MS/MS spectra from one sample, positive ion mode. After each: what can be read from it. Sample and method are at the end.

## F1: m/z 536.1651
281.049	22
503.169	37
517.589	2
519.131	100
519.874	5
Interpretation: Likely siloxane background ion. A better scan would help confirm this. tR 16.7 min.

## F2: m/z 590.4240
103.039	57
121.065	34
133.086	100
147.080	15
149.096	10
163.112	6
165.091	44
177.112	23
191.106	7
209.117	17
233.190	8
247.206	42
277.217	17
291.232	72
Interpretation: Tentatively CCCCCCCCCc1ccc(OCCOCCOCCOCCOCCOCCOCCOCCO)cc1 or a related isomer (C31H56O9, [M+NH4]+). tR 16.7 min.
Possible structures for C31H56O9 [M+NH4]+ (probability): CCCCCCCCCc1ccc(OCCOCCOCCOCCOCCOCCOCCOCCO)cc1 (17%) | CCCCCCC(C)(C)c1ccc(OCCOCCOCCOCCOCCOCCOCCOCCO)cc1 (11%) | none of these (72%)
Fragment ions: 291.232 C19H31O2+ | 277.217 C18H29O2+ | 247.206 C17H27O+ | 233.190 C16H25O+ | 209.117 C12H17O3+ | 191.106 C12H15O2+ | 165.091 C10H13O2+ | 163.112 C11H15O+ | 149.096 C10H13O+ | 147.080 C10H11O+ | 121.065 C8H9O+ | 103.039 C4H7O3+

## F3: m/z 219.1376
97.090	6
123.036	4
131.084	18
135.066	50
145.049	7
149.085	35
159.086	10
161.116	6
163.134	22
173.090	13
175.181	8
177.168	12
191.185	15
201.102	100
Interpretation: The ion is C14H19O2+. A better scan would help confirm this. Some main peaks are unassigned, so the spectrum may be mixed. tR 16.9 min.

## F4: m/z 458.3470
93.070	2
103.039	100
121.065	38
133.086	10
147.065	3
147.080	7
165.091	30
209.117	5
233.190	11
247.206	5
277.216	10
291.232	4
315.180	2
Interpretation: Tentatively CCCCCCC(C)(C)c1ccc(OCCOCCOCCOCCOCCO)cc1 or a related isomer (C25H44O6, [M+NH4]+). Likely class: Benzene and substituted derivatives. tR 17.0 min.
Possible structures for C25H44O6 [M+NH4]+ (probability): CCCCCCC(C)(C)c1ccc(OCCOCCOCCOCCOCCO)cc1 (26%) | CCCCCCCCCc1ccc(OCCOCCOCCOCCOCCO)cc1 (16%) | none of these (58%)
Fragment ions: 247.206 C17H27O+ | 233.190 C16H25O+ | 209.117 C12H17O3+ | 165.091 C10H13O2+ | 147.080 C10H11O+ | 121.065 C8H9O+ | 103.039 C4H7O3+

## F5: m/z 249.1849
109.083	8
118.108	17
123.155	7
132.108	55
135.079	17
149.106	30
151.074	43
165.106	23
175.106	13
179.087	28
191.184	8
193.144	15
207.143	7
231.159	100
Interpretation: The ion is C16H25O2+. A better scan would help confirm this. Some main peaks are unassigned, so the spectrum may be mixed. tR 17.1 min.

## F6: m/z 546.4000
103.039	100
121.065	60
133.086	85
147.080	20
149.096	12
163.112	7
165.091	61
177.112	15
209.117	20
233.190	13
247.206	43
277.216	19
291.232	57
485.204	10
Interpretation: Tentatively CCCCCCCCCc1ccc(OCCOCCOCCOCCOCCOCCOCCO)cc1 or a related isomer (C29H52O8, [M+NH4]+). tR 17.1 min.
Possible structures for C29H52O8 [M+NH4]+ (probability): CCCCCCCCCc1ccc(OCCOCCOCCOCCOCCOCCOCCO)cc1 (13%) | CCCCCCC(C)(C)c1ccc(OCCOCCOCCOCCOCCOCCOCCO)cc1 (13%) | none of these (74%)
Fragment ions: 291.232 C19H31O2+ | 277.216 C18H29O2+ | 247.206 C17H27O+ | 233.190 C16H25O+ | 209.117 C12H17O3+ | 165.091 C10H13O2+ | 163.112 C11H15O+ | 149.096 C10H13O+ | 147.080 C10H11O+ | 121.065 C8H9O+ | 103.039 C4H7O3+

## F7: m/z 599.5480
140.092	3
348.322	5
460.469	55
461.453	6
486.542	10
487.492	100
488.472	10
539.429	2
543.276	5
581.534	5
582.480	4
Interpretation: Ion formula probably C35H67N8+. A better scan would help confirm this. Some main peaks are unassigned, so the spectrum may be mixed. tR 17.2 min.

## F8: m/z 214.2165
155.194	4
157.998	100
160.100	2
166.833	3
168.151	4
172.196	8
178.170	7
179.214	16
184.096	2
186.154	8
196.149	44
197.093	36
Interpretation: Ion formula probably C13H28NO+. A better scan would help confirm this. Some main peaks are unassigned, so the spectrum may be mixed. tR 17.3 min.

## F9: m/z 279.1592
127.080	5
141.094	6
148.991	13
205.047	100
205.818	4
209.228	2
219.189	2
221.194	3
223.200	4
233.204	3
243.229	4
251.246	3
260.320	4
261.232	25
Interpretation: The ion is C16H23O4+. A better scan would help confirm this. Some main peaks are unassigned, so the spectrum may be mixed. tR 17.3 min.

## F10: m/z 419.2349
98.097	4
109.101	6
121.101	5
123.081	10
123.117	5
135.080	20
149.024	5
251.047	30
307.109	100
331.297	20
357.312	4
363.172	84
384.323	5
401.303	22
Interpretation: Ion C24H36O4P+, likely [M+H]+ of C24H35O4P; structure open. Likely class: Organic phosphoric acids and derivatives. tR 17.5 min.
Possible structures for C24H35O4P [M+H]+ (probability): CC(C)(C)c1ccc(OP(=O)(O)Oc2ccccc2C(C)(C)C)c(C(C)(C)C)c1 (10%) | CC(C)(C)c1ccc(OP(=O)(O)Oc2ccc(C(C)(C)C)cc2C(C)(C)C)cc1 (in silico) (5%) | none of these (85%)
Fragment ions: 363.172 C20H28O4P+ (loss of C4H8) | 307.109 C16H20O4P+ | 251.047 C12H12O4P+ | 135.080 C9H11O+ | 123.117 C9H15+ | 123.081 C8H11O+ | 121.101 C9H13+ | 109.101 C8H13+

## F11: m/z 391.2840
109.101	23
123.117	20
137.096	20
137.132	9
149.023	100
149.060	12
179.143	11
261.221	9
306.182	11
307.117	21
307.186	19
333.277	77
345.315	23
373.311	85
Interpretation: Ion C24H39O4+, likely [M+H]+ of C24H38O4; structure open. Likely class: Benzene and substituted derivatives. tR 17.6 min.
Fragment ions: 333.277 C22H37O2+ (loss of C2H2O2) | 306.182 C18H26O4+• | 261.221 C18H29O+ | 179.143 C12H19O+ | 149.060 C9H9O2+ | 149.023 C8H5O3+ | 137.132 C10H17+ | 137.096 C9H13O+ | 123.117 C9H15+ | 109.101 C8H13+

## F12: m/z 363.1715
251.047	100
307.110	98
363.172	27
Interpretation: Ion formula probably C20H28O4P+. Likely class: Organic phosphoric acids and derivatives. tR 17.7 min.
Possible structures for C20H27O4P [M+H]+ (probability): bis(4-tert-butylphenyl) hydrogen phosphate, CC(C)(C)c1ccc(OP(=O)(O)Oc2ccc(C(C)(C)C)cc2)cc1 (23%) | bis(2-tert-butylphenyl) hydrogen phosphate, CC(C)(C)c1ccccc1OP(=O)(O)Oc1ccccc1C(C)(C)C (8%) | none of these (69%)
Fragment ions: 363.172 C20H28O4P+ (precursor) | 307.110 C16H20O4P+ (loss of C4H8) | 251.047 C12H12O4P+

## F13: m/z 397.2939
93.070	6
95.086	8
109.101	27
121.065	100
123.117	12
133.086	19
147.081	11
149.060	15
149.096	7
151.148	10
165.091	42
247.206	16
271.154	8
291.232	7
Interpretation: Tentatively nonoxynol 4, CCCCCCCCCc1ccc(OCCOCCOCCOCCO)cc1 or a related isomer (C23H40O5, [M+H]+). tR 17.7 min.
Possible structures for C23H40O5 [M+H]+ (probability): nonoxynol 4, CCCCCCCCCc1ccc(OCCOCCOCCOCCO)cc1 (5%) | CCCCCCC(C)(C)c1ccc(OCCOCCOCCOCCO)cc1 (5%) | none of these (90%)
Fragment ions: 291.232 C19H31O2+ | 271.154 C14H23O5+ | 247.206 C17H27O+ | 165.091 C10H13O2+ | 151.148 C11H19+ | 149.096 C10H13O+ | 149.060 C9H9O2+ | 147.081 C10H11O+ | 123.117 C9H15+ | 121.065 C8H9O+ | 109.101 C8H13+ | 95.086 C7H11+ | 93.070 C7H9+

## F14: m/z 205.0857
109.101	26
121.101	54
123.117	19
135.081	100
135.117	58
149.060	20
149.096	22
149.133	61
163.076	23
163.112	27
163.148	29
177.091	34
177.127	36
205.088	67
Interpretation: The ion is C12H13O3+. tR 17.7 min.

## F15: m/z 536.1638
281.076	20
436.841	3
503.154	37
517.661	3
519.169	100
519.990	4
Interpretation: Likely siloxane background ion. A better scan would help confirm this. tR 17.8 min.

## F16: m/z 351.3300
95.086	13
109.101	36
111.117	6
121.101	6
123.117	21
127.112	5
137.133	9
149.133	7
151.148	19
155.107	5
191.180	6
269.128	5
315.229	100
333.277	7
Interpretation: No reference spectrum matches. Formula: undetermined. Small ions: 151.148 C11H19+, 149.133 C11H17+, 137.133 C10H17+, 123.117 C9H15+, 121.101 C9H13+, 111.117 C8H15+, 109.101 C8H13+, 95.086 C7H11+. tR 17.8 min.

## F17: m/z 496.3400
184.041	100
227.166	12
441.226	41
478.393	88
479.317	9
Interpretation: Ion formula probably C24H51NO7P+. A better scan would help confirm this. Some main peaks are unassigned, so the spectrum may be mixed. tR 18.1 min.

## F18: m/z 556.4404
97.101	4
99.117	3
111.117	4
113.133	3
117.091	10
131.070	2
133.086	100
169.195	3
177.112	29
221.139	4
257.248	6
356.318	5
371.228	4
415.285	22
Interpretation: [M+NH4]+ of C28H58O9; probably Octaethylene glycol monododecyl ether, CCCCCCCCCCCCOCCOCCOCCOCCOCCOCCOCCOCCO or a near isomer. tR 18.1 min.
Possible structures for C28H58O9 [M+NH4]+ (probability): Octaethylene glycol monododecyl ether, CCCCCCCCCCCCOCCOCCOCCOCCOCCOCCOCCOCCO (71%) | none of these (29%)
Fragment ions: 371.228 C16H35O9+ | 257.248 C16H33O2+ | 221.139 C10H21O5+ | 177.112 C8H17O4+ | 133.086 C6H13O3+ | 117.091 C6H13O2+ | 97.101 C7H13+

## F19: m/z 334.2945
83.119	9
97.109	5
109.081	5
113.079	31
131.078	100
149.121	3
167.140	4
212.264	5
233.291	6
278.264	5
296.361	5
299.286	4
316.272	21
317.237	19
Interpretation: Ion formula probably C18H40NO4+. A better scan would help confirm this. Some main peaks are unassigned, so the spectrum may be mixed. tR 18.2 min.

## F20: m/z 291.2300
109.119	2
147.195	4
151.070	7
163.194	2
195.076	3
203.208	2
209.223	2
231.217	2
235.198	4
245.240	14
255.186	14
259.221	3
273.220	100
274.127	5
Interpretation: Ion C19H31O2+, likely [M+H]+ of C19H30O2; structure open. A better scan would help confirm this. tR 18.2 min.
Fragment ions: 273.220 C19H29O+ (loss of H2O)

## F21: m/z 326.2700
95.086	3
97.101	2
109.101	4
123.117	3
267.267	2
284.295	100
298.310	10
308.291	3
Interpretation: Ion formula probably C19H36NO3+. A better scan would help confirm this. tR 18.2 min.

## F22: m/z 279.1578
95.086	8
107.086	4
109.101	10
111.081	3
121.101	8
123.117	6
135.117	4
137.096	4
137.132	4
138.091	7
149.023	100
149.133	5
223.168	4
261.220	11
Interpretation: Ion C16H23O4+, likely [M+H]+ of C16H22O4; structure open. Likely class: Benzene and substituted derivatives. A better scan would help confirm this. tR 18.4 min.
Possible structures for C16H22O4 [M+H]+ (probability): Diisobutyl phthalate, CC(C)COC(=O)c1ccccc1C(=O)OCC(C)C (14%) | Dibutyl phthalate, CCCCOC(=O)c1ccccc1C(=O)OCCCC (12%) | MEHP, CCCCC(CC)COC(=O)c1ccccc1C(=O)O (12%) | Octyl hydrogen phthalate, CCCCCCCCOC(=O)c1ccccc1C(=O)O (9%) | none of these (53%)
Fragment ions: 149.133 C11H17+ | 149.023 C8H5O3+ | 135.117 C10H15+ | 123.117 C9H15+ | 121.101 C9H13+ | 109.101 C8H13+ | 95.086 C7H11+

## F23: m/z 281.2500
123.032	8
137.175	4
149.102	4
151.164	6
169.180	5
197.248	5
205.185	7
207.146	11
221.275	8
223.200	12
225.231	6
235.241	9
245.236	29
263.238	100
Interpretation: Ion C18H33O2+, likely [M+H]+ of C18H32O2; structure open. A better scan would help confirm this. tR 18.5 min.
Fragment ions: 263.238 C18H31O+ (loss of H2O) | 235.241 C17H31+ (loss of CH2O2)

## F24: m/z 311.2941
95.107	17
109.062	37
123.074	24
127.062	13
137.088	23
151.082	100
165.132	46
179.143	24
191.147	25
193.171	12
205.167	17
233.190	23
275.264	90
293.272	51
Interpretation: Ion formula probably C20H39O2+. A better scan would help confirm this. Some main peaks are unassigned, so the spectrum may be mixed. tR 18.5 min.

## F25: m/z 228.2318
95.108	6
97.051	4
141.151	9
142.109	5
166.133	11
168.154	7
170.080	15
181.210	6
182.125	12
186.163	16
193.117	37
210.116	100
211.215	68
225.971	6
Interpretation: Ion formula probably C14H30NO+. A better scan would help confirm this. Some main peaks are unassigned, so the spectrum may be mixed. tR 18.6 min.

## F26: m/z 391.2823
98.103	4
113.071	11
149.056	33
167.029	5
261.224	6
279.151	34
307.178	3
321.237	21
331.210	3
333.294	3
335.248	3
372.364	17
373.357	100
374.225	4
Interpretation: Ion formula probably C24H39O4+. A better scan would help confirm this. Some main peaks are unassigned, so the spectrum may be mixed. tR 18.7 min.

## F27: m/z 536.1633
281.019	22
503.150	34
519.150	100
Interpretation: Likely siloxane background ion. A better scan would help confirm this. tR 18.8 min.

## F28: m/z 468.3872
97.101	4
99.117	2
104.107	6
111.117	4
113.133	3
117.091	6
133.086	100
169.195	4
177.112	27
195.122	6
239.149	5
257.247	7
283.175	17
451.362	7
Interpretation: Ion C24H54NO7+, likely [M+NH4]+ of C24H50O7; structure open. A better scan would help confirm this. tR 18.8 min.
Possible structures for C24H50O7 [M+NH4]+ (probability): Hexaethylene glycol monododecyl ether, CCCCCCCCCCCCOCCOCCOCCOCCOCCOCCO (26%) | CCCCCCCCCCC(C)OCCOCCOCCOCCOCCOCCO (in silico) (5%) | CC(C)CC(C)CC(CC(C)C)OCCOCCOCCOCCOCCOCCO (5%) | none of these (64%)
Fragment ions: 451.362 C24H51O7+ (loss of NH3) | 283.175 C12H27O7+ | 257.247 C16H33O2+ | 239.149 C10H23O6+ | 195.122 C8H19O5+ | 117.091 C6H13O2+ | 111.117 C8H15+ | 97.101 C7H13+

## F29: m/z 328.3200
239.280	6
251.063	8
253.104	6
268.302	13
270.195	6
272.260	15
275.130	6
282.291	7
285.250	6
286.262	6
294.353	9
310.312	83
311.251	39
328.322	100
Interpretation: Ion formula probably C20H42NO2+. tR 18.8 min.
Fragment ions: 328.322 C20H42NO2+ (precursor) | 310.312 C20H40NO+ (loss of H2O) | 272.260 C16H34NO2+ (loss of C4H8) | 268.302 C18H38N+ (loss of C2H4O2)

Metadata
Organism: Homo sapiens
Mass spectrometer: LTQ Orbitrap Velos
Preparation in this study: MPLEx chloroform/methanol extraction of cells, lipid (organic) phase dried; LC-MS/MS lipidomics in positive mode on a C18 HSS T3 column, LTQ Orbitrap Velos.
Sample metadata: material: primary lung fibroblasts; method: lipidomics LC-MS/MS, HSST3 column, positive mode; time: 24 h; treatment: icMERS-CoV infection
Study: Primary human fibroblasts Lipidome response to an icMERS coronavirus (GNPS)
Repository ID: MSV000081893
